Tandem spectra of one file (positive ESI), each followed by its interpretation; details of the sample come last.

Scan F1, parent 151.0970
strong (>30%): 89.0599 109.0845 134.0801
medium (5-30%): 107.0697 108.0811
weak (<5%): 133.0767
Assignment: Low-mass fragments fit 108.0811 C7H10N+, 89.0599 C4H9O2+. Possible markers: 89.0599 (polyethylene glycol unit). Formula: undetermined. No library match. The spectrum may be mixed. Elutes at 4.8 min. CE 30.

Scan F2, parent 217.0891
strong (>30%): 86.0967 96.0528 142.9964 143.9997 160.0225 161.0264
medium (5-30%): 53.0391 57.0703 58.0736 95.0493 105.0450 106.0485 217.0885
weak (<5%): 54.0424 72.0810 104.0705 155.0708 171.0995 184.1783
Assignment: Reads as magnesium adduct ion (MgC4H16N3O4Na+). Elutes at 4.8 min. CE 30.

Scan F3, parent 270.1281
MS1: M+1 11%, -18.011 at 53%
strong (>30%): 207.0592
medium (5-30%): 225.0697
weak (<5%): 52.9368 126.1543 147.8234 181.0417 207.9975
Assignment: Candidate ion formulas, none certain: C12H20N3O2S+, score 0.55. Top candidate: [M+H]+ of C12H19N3O2S. If C12H20N3O2S+: fragment formulas: 225.0697 C10H13N2O2S+, 207.0592 C10H11N2OS+. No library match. Elutes at 4.8 min. CE 30.

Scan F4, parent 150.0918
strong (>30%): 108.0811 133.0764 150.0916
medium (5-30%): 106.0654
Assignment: Neutral losses: C2H2O to 108.0811. Low-mass fragments fit 108.0811 C7H10N+, 106.0654 C7H8N+. Formula: undetermined. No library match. The spectrum may be mixed. Elutes at 4.8 min. CE 30.

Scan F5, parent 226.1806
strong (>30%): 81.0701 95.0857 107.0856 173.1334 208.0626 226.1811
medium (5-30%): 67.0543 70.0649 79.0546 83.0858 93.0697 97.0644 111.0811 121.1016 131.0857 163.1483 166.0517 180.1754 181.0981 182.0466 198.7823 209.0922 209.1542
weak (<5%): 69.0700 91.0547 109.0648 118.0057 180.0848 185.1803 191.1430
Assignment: Tentative composition C13H24NO2+. Elutes at 4.8 min. CE 30.
Peak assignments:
m/z 226.1811 C13H24NO2+ precursor
m/z 209.1542 C13H21O2+ (loss of NH3)
m/z 191.1430 C13H19O+ (loss of H2O + NH3)
m/z 180.1754 C12H22N+ (loss of CH2O2)
m/z 173.1334 C13H17+ (loss of 2 H2O + NH3)
m/z 163.1483 C12H19+ (loss of CH5NO2)
m/z 131.0857 C10H11+ (loss of C3H13NO2)
m/z 121.1016 C9H13+
m/z 111.0811 C7H11O+
m/z 109.0648 C7H9O+
m/z 107.0856 C8H11+
m/z 97.0644 C6H9O+
m/z 95.0857 C7H11+
m/z 93.0697 C7H9+
m/z 91.0547 C7H7+
m/z 83.0858 C6H11+
m/z 81.0701 C6H9+
m/z 79.0546 C6H7+
m/z 70.0649 C4H8N+
m/z 69.0700 C5H9+
m/z 67.0543 C5H7+

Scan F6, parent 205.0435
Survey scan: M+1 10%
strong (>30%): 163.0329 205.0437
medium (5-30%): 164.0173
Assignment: C10H9N2OS+; most likely C10H8N2OS as [M+H]+. No structure assigned. This scan alone may not settle the call. Elutes at 4.8 min. CE 30.
Peak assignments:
m/z 205.0437 C10H9N2OS+ precursor
m/z 164.0173 C8H6NOS+ (loss of C2H3N)
m/z 163.0329 C8H7N2S+ (loss of C2H2O)

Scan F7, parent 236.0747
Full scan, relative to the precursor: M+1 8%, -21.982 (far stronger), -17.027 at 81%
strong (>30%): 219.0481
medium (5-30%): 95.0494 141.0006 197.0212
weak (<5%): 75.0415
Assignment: Tentative composition C12H14NO2S+. Elutes at 4.8 min. CE 30.
Peak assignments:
m/z 219.0481 C12H11O2S+ (loss of NH3)
m/z 141.0006 C6H5O2S+ (loss of C6H9N)
m/z 95.0494 C6H7O+

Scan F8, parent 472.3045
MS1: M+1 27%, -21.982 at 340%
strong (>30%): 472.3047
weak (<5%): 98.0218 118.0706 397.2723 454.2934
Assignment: [M+Na]+ of C26H43NO5; best candidate, uncertain: glycodeoxycholic acid, CC(CCC(=O)NCC(=O)O)C1CCC2C3CCC4CC(O)CCC4(C)C3CC(O)C12C. Elutes at 4.8 min. CE 30.
Ranked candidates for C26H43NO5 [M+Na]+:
glycodeoxycholic acid, CC(CCC(=O)NCC(=O)O)C1CCC2C3CCC4CC(O)CCC4(C)C3CC(O)C12C 0.55
Glycoursodeoxycholic acid, CC(CCC(=O)NCC(=O)O)C1CCC2C3C(O)CC4CC(O)CCC4(C)C3CCC12C 0.07
Glycohyodeoxycholic acid, CC(CCC(=O)NCC(=O)O)C1CCC2C3CC(O)C4CC(O)CCC4(C)C3CCC12C 0.04
something else 0.34
Peak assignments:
m/z 472.3047 C26H43NNaO5+ precursor
m/z 454.2934 C26H41NNaO4+ (loss of H2O)
m/z 397.2723 C24H38NaO3+ (loss of C2H5NO2)
m/z 98.0218 C2H5NNaO2+

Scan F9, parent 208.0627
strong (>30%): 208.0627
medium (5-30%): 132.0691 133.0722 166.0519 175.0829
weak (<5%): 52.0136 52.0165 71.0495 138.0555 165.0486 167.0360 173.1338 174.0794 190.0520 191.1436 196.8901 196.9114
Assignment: The ion is C10H11N2OS+. What was isolated is the M+1 isotope of that ion. Elutes at 4.8 min. CE 30.

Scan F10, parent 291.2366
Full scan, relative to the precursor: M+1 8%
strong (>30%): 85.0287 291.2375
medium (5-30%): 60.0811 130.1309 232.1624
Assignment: Neutral losses: C3H9N to 232.1624. Low-mass fragments fit 85.0287 C4H5O2+, 60.0811 C3H10N+. Possible markers: 85.0287 (the acylcarnitine marker). Formula: undetermined. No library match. Elutes at 4.8 min. CE 30.

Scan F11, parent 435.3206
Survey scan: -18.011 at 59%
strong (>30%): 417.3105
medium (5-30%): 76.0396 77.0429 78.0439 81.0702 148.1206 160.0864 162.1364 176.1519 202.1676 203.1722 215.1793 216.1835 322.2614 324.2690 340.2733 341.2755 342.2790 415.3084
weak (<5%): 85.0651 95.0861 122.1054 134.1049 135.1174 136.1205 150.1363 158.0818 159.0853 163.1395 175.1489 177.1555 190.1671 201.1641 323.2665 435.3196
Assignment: Neutral losses: H2O to 417.3105. Low-mass fragments fit 81.0702 C6H9+, 76.0396 C2H6NO2+. Candidate ion formulas, none certain: C23H44N2NaO4+, score 0.15. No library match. Elutes at 4.9 min. CE 30.

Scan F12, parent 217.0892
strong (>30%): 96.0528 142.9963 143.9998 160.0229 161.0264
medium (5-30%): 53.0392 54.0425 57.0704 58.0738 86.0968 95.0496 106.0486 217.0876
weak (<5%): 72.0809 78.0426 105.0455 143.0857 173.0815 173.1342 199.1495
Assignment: Reads as magnesium adduct ion (MgC4H16N3O4Na+). Elutes at 4.9 min. CE 30.

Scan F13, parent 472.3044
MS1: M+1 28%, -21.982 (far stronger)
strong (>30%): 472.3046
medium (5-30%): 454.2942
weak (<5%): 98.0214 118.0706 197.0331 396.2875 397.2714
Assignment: [M+Na]+ of C26H43NO5; best candidate, uncertain: glycodeoxycholic acid, CC(CCC(=O)NCC(=O)O)C1CCC2C3CCC4CC(O)CCC4(C)C3CC(O)C12C. Elutes at 4.9 min. CE 30.
Ranked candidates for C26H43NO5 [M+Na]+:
glycodeoxycholic acid, CC(CCC(=O)NCC(=O)O)C1CCC2C3CCC4CC(O)CCC4(C)C3CC(O)C12C 0.54
Glycoursodeoxycholic acid, CC(CCC(=O)NCC(=O)O)C1CCC2C3C(O)CC4CC(O)CCC4(C)C3CCC12C 0.07
Glycohyodeoxycholic acid, CC(CCC(=O)NCC(=O)O)C1CCC2C3CC(O)C4CC(O)CCC4(C)C3CCC12C 0.04
something else 0.35
Peak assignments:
m/z 472.3046 C26H43NNaO5+ precursor
m/z 454.2942 C26H41NNaO4+ (loss of H2O)
m/z 397.2714 C24H38NaO3+ (loss of C2H5NO2)
m/z 396.2875 C24H39NNaO2+ (loss of C2H4O3)
m/z 197.0331 C8H7NO5+•
m/z 98.0214 C2H5NNaO2+

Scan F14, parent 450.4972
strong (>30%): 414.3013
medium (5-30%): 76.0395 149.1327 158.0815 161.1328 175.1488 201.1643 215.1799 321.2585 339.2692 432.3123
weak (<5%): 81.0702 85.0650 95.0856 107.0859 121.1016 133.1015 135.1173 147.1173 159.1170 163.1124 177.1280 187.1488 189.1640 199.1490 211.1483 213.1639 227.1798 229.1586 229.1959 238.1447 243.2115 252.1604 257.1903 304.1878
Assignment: Low-mass fragments fit 161.1328 C12H17+, 158.0815 C7H12NO3+, 149.1327 C11H17+, 76.0395 C2H6NO2+. Formula: undetermined. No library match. The spectrum may be mixed. Elutes at 4.9 min. CE 30.

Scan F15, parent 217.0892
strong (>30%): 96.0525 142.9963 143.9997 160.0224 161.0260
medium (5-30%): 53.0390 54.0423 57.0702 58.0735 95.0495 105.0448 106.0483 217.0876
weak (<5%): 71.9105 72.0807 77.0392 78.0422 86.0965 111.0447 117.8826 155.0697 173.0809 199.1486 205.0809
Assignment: Reads as magnesium adduct ion (MgC4H16N3O4Na+). Elutes at 4.9 min. CE 30.

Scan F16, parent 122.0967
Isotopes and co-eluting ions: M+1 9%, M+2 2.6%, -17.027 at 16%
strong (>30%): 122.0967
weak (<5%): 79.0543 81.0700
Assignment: The ion is C8H12N+. This scan alone may not settle the call. Elutes at 4.9 min. CE 30.
Peak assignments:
m/z 122.0967 C8H12N+ precursor
m/z 81.0700 C6H9+ (loss of C2H3N)
m/z 79.0543 C6H7+ (loss of C2H5N)

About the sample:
Species: Homo sapiens
Acquired on: Thermo Q Exactive Plus Orbitrap
This injection: time: time point 9; method: HILIC, positive mode; material: jejunum lumen supernatant; factor: Time point 9
Title: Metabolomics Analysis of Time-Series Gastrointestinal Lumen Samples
